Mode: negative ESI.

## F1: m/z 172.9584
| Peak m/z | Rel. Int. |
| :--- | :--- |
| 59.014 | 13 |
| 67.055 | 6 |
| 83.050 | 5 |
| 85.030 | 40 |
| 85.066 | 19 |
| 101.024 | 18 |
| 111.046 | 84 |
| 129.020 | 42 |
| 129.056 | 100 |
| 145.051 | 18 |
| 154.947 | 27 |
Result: Not annotated. The spectrum may be mixed. Observed at 3.7 min. CE 30.

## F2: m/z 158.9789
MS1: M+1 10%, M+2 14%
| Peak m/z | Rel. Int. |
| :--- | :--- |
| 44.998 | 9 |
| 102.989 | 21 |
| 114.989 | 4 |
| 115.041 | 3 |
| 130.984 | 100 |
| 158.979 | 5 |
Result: Probably not a sample metabolite as such: magnesium adduct ion, MgC3H3O6-. (p = 0.86). Observed at 3.7 min. CE 30.

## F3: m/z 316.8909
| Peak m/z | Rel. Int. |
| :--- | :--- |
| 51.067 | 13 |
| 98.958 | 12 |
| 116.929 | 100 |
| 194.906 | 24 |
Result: Likely inorganic or metal-containing ion. This scan alone may not settle the call. (p = 0.78). Observed at 3.7 min. CE 30.

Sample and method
Source: Thermus thermophilus
Mass spectrometer: Thermo Orbitrap Exploris 120
Treatment: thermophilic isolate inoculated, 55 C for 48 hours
Material: sterilized milk culture
Group: thermophile
Strain: isolate AR1
Method: negative ion mode
Sample metadata: chromatography: Reversed phase; ACQUITY UPLC HSS T3 (150 x 2.1mm,1.8um)
Study: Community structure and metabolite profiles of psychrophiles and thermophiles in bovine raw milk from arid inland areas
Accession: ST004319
